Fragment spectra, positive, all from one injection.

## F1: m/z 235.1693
1) 235.1692  100 precursor
2) 101.0601  17 C5H9O2+
3) 179.1066  14 C11H15O2+ (C4H8 lost)
4) 57.0707  6 C4H9+
5) 217.1950  3
6) 59.0499  2 C3H7O+
7) 118.0866  2
8) 95.0859  1 C7H11+
9) 109.1015  1 C8H13+
10) 175.1120  1 C12H15O+ (C3H8O lost)
11) 175.1483  1 C13H19+ (C2H4O2 lost)
12) 81.0705  1 C6H9+
13) 218.1105  1
14) 217.1219  1
15) 189.0925  1
16) 121.1013  1
17) 146.0396  1
Interpretation: Tentatively 3,5-Ditert-butyl-4-hydroxybenzaldehyde, CC(C)(C)c1cc(C=O)cc(C(C)(C)C)c1O (C15H22O2, [M+H]+). Observed at 381 s.
Ranked candidates for C15H22O2 [M+H]+: 3,5-Ditert-butyl-4-hydroxybenzaldehyde, CC(C)(C)c1cc(C=O)cc(C(C)(C)C)c1O, p=0.55; 3,5-Di-tert-butylsalicylaldehyde, CC(C)(C)c1cc(C=O)c(O)c(C(C)(C)C)c1, p=0.07; none of these, p=0.38

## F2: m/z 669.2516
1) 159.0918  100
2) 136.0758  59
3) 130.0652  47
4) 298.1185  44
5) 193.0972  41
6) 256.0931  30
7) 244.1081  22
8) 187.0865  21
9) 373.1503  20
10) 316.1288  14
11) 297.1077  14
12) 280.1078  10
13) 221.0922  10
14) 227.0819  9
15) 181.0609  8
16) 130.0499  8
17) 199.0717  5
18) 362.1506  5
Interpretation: By mass alone: 159.0918 C10H11N2+, 136.0758 C8H10NO+, 130.0652 C9H8N+, 130.0499 C5H8NO3+. Commonly read as 159.0918 (tryptophan immonium), 136.0758 (tyrosine immonium), 130.0652 (indole methylene), though other structures fit. No confident formula. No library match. Observed at 381 s.

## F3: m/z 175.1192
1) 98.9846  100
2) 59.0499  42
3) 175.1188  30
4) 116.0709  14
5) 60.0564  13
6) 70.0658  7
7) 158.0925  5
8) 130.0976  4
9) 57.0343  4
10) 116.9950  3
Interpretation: Composition C6H15N4O2+; not identified further. Much of the strong signal is not assigned to this ion. Observed at 381 s.

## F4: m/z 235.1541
1) 101.0602  100 C5H9O2+
2) 179.1067  67
3) 57.0707  39 C4H9+
4) 217.1951  18
5) 118.0864  6
6) 95.0859  5 C7H11+
7) 109.1017  5 C8H13+
8) 133.1013  5 C10H13+
9) 161.0961  4
10) 177.1638  4
11) 59.0498  4
12) 121.1013  3
Interpretation: Tentative composition C11H23O5+. Observed at 382 s.

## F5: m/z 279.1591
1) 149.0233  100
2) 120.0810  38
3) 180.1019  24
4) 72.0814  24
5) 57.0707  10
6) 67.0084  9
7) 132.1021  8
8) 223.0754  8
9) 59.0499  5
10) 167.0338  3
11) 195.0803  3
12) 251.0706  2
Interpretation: By mass alone: 149.0233 C8H5O3+, 132.1021 C6H14NO2+, 120.0810 C8H10N+, 72.0814 C4H10N+. Commonly read as 149.0233 (phthalate), 120.0810 (phenylalanine immonium), though other structures fit. No confident formula. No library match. Observed at 385 s.

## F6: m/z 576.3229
1) 73.0290  100 C3H5O2+
2) 89.0602  18 C4H9O2+
3) 133.0859  13 C6H13O3+
4) 70.0658  11
5) 86.0971  7
6) 87.0446  2
7) 84.0814  2
8) 260.1974  2
Interpretation: Ion C24H50NO14+, likely [M+NH4]+ of C24H46O14; structure open. A better scan would help confirm this. Observed at 385 s.
Ranked candidates for C24H46O14 [M+NH4]+: O=COCCOCCOCCOCCOCCOCCOCCOCCOCCOCCOCCOC=O (in silico), p=0.09; O=C(O)CCOCCOCCOCCOCCOCCOCCOCCOCCOCCOCCC(=O)O, p=0.08; none of these, p=0.83

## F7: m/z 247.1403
1) 247.1401  100 precursor
2) 59.0500  40 C3H7O+
3) 142.0864  34 C7H12NO2+
4) 60.0564  27
5) 188.0919  26 C8H14NO4+ (CH5N3 lost)
6) 115.0758  24 C6H11O2+
7) 130.0977  21 C5H12N3O+
8) 175.1193  17 C6H15N4O2+ (C3H4O2 lost)
9) 97.0653  8 C6H9O+
10) 112.0873  7 C5H10N3+
11) 230.1135  7 C9H16N3O4+ (NH3 lost)
12) 174.1112  6
13) 96.8901  6
14) 158.0924  6 C6H12N3O2+ (C3H7NO2 lost)
15) 57.0343  4 C3H5O+
16) 88.0993  4
17) 114.1028  4 C5H12N3+
18) 87.0446  4 C4H7O2+
Interpretation: Tentatively Octopine, CC(NC(CCCNC(=N)N)C(=O)O)C(=O)O or a related isomer (C9H18N4O4, [M+H]+). Class: Carboxylic acids and derivatives. Observed at 388 s.
Ranked candidates for C9H18N4O4 [M+H]+: Octopine, CC(NC(CCCNC(=N)N)C(=O)O)C(=O)O, p=0.28; none of these, p=0.72

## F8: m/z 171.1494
1) 171.1492  100 precursor
2) 89.0715  42 C3H9N2O+ (C6H10 lost)
3) 72.0451  20 C3H6NO+ (C6H13N lost)
4) 125.0963  5 C8H13O+ (CH6N2 lost)
5) 153.0911  5
6) 83.0861  5 C6H11+ (C3H8N2O lost)
7) 107.0859  4 C8H11+ (CH8N2O lost)
8) 72.0815  2 C4H10N+ (C5H9NO lost)
9) 111.0808  2 C7H11O+ (C2H8N2 lost)
10) 135.0806  2
11) 93.0703  2 C7H9+ (C2H10N2O lost)
12) 111.0443  2
13) 55.0550  2 C4H7+
14) 71.0497  2
15) 153.1274  1
16) 69.0705  1
17) 97.0652  1
18) 95.0860  1
Interpretation: Tentatively 3-Cyclohexyl-1,1-dimethylurea, CN(C)C(=O)NC1CCCCC1 or a related isomer (C9H18N2O, [M+H]+). Observed at 390 s.
Ranked candidates for C9H18N2O [M+H]+: 3-Cyclohexyl-1,1-dimethylurea, CN(C)C(=O)NC1CCCCC1, p=0.32; none of these, p=0.68

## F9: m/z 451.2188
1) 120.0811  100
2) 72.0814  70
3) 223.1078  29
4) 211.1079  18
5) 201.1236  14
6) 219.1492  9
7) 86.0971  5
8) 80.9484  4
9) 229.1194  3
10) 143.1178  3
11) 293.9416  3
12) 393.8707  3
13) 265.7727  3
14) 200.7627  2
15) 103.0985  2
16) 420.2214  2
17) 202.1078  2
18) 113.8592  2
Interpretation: By mass alone: 120.0811 C8H10N+, 72.0814 C4H10N+. Commonly read as 120.0811 (phenylalanine immonium), though other structures fit. Ranked ion formulas (unconfirmed): C21H31N4O7+ (score 0.24, explains 75%). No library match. Observed at 390 s.

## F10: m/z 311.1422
1) 120.0810  100 C8H10N+
2) 164.0740  60 C6H14NO2S+
3) 104.0532  15 C4H10NS+
4) 147.0473  14 C6H11O2S+
5) 203.1178  9 C12H15N2O+
6) 189.9380  3
7) 290.9671  3
8) 233.1938  3
9) 57.0706  3
10) 77.9884  2
11) 153.1519  2
12) 264.1632  2
13) 173.8596  2
14) 244.8206  2
Interpretation: [M+H]+ of C15H22N2O3S; probably COC(=O)C(CCSC)NC(=O)C(N)Cc1ccccc1 or a near isomer. Class: Carboxylic acids and derivatives. Observed at 390 s.
Ranked candidates for C15H22N2O3S [M+H]+: COC(=O)C(CCSC)NC(=O)C(N)Cc1ccccc1, p=0.73; none of these, p=0.27

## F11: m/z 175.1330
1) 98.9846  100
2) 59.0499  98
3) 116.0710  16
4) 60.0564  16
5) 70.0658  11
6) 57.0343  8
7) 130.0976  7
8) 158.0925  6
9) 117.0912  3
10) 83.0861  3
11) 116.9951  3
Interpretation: By mass alone: 130.0976 C5H12N3O+, 116.0710 C5H10NO2+. No confident formula. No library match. Observed at 390 s.

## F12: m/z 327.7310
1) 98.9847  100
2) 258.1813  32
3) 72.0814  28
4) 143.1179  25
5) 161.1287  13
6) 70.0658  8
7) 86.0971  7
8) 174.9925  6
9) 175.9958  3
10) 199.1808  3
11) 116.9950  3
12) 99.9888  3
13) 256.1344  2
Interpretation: By mass alone: 86.0971 C5H12N+, 72.0814 C4H10N+, 70.0658 C4H8N+. No confident formula. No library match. Observed at 391 s.

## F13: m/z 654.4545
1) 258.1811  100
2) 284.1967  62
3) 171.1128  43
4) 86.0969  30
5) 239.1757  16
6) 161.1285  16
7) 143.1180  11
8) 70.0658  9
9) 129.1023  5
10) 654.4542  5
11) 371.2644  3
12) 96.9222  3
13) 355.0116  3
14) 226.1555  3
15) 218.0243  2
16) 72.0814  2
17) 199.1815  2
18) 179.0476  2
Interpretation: By mass alone: 171.1128 C8H15N2O2+, 161.1285 C7H17N2O2+, 143.1180 C7H15N2O+, 129.1023 C6H13N2O+, 86.0969 C5H12N+, 70.0658 C4H8N+. Commonly read as 86.0969 (leucine or isoleucine immonium), though other structures fit. No confident formula. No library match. Observed at 394 s.

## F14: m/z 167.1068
1) 167.1067  100 precursor
2) 107.0859  81 C8H11+ (C2H4O2 lost)
3) 121.1014  70 C9H13+ (CH2O2 lost)
4) 149.0961  57 C10H13O+ (H2O lost)
5) 111.0808  46 C7H11O+ (C3H4O lost)
6) 57.0344  40 C3H5O+
7) 149.0233  35
8) 93.0704  30 C7H9+ (C3H6O2 lost)
9) 109.0651  27 C7H9O+ (C3H6O lost)
10) 139.1119  25 C9H15O+ (CO lost)
11) 71.0499  19 C4H7O+ (C6H8O lost)
12) 125.0963  17 C8H13O+ (C2H2O lost)
13) 149.0449  14
14) 97.0653  12 C6H9O+ (C4H6O lost)
15) 79.0549  12 C6H7+ (C4H8O2 lost)
16) 131.0858  11 C10H11+ (2 H2O lost)
17) 55.0187  11 C3H3O+
18) 81.0705  11 C6H9+ (C4H6O2 lost)
Interpretation: Ion C10H15O2+, likely [M+H]+ of C10H14O2; structure open. Observed at 397 s.

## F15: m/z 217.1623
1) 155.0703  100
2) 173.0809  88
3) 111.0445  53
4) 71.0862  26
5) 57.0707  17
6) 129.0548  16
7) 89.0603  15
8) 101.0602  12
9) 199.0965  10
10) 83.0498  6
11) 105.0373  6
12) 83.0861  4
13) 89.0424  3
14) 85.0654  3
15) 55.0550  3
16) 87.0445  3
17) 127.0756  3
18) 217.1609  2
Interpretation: By mass alone: 71.0862 C5H11+. No confident formula. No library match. Observed at 397 s.

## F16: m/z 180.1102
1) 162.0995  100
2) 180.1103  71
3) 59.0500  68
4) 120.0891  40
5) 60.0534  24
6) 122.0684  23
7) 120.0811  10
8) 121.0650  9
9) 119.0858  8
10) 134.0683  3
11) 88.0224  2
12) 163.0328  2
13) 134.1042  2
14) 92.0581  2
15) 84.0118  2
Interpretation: Precursor loses H2O to 162.0995, C2H4O2 to 120.0891. No confident formula. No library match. Observed at 397 s.

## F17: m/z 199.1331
1) 74.0970  100
2) 181.1223  74 C11H17O2+ (H2O lost)
3) 121.1013  37 C9H13+ (C2H6O3 lost)
4) 163.1117  36 C11H15O+ (2 H2O lost)
5) 100.0761  33
6) 69.0705  30 C5H9+
7) 135.1169  29 C10H15+ (CH2O2 + H2O lost)
8) 111.1172  24 C8H15+ (C3H4O3 lost)
9) 97.0653  19 C6H9O+
10) 139.0755  18 C8H11O2+ (C3H8O lost)
11) 181.0861  17
12) 153.0911  16 C9H13O2+ (C2H6O lost)
13) 153.1273  16 C10H17O+ (CH2O2 lost)
14) 107.0859  16 C8H11+ (C3H8O3 lost)
15) 164.0402  15
16) 80.9484  15
17) 57.0342  15 C3H5O+
18) 93.0704  13 C7H9+
Interpretation: Ion C11H19O3+, likely [M+H]+ of C11H18O3; structure open. Observed at 397 s.

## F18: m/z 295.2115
1) 59.0499  100 C3H7O+
2) 103.0757  30 C5H11O2+
3) 259.1426  29
4) 185.0583  9
5) 257.1266  9
6) 117.0913  4 C6H13O2+
7) 120.0811  4
8) 57.0343  4
9) 80.9484  3
10) 283.7238  3
Interpretation: Ion C14H31O6+, likely [M+H]+ of C14H30O6; structure open. Class: Organooxygen compounds. A better scan would help confirm this. Observed at 397 s.
Ranked candidates for C14H30O6 [M+H]+: COCCOCCCOCCCOCCOCCOC (in silico), p=0.07; CC(O)COCC(C)OCCOC(C)COCC(C)O, p=0.05; CC(O)COC(C)COCCOCC(C)OCC(C)O, p=0.04; OCCCOCCCOCCCOCCOCCCO (in silico), p=0.03; none of these, p=0.81

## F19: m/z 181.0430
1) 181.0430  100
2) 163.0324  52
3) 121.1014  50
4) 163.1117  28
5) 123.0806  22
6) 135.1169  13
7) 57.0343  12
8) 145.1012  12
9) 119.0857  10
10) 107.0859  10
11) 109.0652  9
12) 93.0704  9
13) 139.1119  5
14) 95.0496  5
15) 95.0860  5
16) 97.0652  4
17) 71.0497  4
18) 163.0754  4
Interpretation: Precursor loses H2O to 163.0324. By mass alone: 95.0496 C6H7O+, 93.0704 C7H9+. No confident formula. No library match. Observed at 401 s.

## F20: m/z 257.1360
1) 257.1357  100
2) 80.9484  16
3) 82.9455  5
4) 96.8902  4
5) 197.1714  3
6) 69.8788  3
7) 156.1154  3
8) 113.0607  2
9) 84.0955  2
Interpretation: Tentative composition C11H22NaO5+. Another ion of the same compound would help confirm this. Observed at 404 s.

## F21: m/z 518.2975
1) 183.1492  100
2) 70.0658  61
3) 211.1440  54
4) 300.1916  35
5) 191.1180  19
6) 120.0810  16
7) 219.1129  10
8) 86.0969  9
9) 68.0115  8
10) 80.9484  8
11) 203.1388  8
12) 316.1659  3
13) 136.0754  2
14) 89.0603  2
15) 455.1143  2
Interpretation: By mass alone: 120.0810 C8H10N+, 86.0969 C5H12N+, 70.0658 C4H8N+. Commonly read as 120.0810 (phenylalanine immonium), 70.0658 (proline immonium), though other structures fit. No confident formula. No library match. Observed at 407 s.

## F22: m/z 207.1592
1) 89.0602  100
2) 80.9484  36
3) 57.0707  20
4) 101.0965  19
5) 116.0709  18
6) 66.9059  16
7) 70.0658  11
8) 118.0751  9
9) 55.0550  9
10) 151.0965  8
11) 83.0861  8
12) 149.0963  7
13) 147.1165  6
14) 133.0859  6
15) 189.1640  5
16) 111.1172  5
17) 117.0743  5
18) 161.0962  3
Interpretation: By mass alone: 133.0859 C6H13O3+, 101.0965 C6H13O+, 89.0602 C4H9O2+, 70.0658 C4H8N+. Commonly read as 89.0602 (polyethylene glycol unit), though other structures fit. No confident formula. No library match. Observed at 407 s.

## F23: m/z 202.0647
1) 202.0643  100 precursor
2) 141.0480  36 C6H9N2S+ (CH3NO2 lost)
3) 185.0378  32 C7H9N2O2S+ (NH3 lost)
4) 128.0404  30
5) 156.0590  17 C6H10N3S+ (CH2O2 lost)
6) 167.1068  13
7) 184.1333  11
8) 177.9563  9
9) 129.0282  6
10) 158.9743  3
11) 160.0755  3
12) 149.0960  3
13) 166.1226  2
14) 139.1117  2
15) 111.0808  2
16) 156.1018  2
17) 102.0915  2 C5H12NO+ (C2N2OS lost)
18) 129.0484  1
Interpretation: Tentatively Ovothiol A, Cn1cnc(S)c1CC(N)C(=O)O or a related isomer (C7H11N3O2S, [M+H]+). Class: Carboxylic acids and derivatives. Observed at 410 s.
Ranked candidates for C7H11N3O2S [M+H]+: Ovothiol A, Cn1cnc(S)c1CC(N)C(=O)O, p=0.31; Cn1cnc(CC(N)C(=O)O)c1S, p=0.09; Cn1c(CC(N)C(=O)O)c[nH]c1=S, p=0.05; none of these, p=0.55

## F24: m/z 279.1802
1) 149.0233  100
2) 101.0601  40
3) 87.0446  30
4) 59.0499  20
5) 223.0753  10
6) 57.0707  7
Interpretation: Ion C13H27O6+, likely [M+H]+ of C13H26O6; structure open. Observed at 411 s.

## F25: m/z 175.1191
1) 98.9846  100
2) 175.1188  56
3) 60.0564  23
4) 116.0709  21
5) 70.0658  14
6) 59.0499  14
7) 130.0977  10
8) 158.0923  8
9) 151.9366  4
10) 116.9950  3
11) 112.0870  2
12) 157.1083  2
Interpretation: Composition C6H15N4O2+; not identified further. Observed at 413 s.

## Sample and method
Study organism: Bathymodiolus antarcticus|1684310
Mass spectrometer: Q Exactive
Preparation in this study: Gill filament tissue extracts analysed by UPLC-MS/MS on a Q Exactive.
Material: gill filament
Project: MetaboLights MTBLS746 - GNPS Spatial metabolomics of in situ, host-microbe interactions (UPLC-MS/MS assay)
